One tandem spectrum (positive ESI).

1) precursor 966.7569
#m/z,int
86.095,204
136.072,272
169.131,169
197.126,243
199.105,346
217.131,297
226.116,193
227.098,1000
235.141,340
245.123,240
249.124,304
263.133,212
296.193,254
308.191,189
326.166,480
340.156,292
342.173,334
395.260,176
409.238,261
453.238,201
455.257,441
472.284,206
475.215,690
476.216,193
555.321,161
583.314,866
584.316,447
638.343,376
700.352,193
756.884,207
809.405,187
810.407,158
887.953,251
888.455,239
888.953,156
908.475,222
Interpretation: No confident formula. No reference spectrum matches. RT = 286 s

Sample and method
Organism or sample type: Mus musculus
Acquired on: impact
Method: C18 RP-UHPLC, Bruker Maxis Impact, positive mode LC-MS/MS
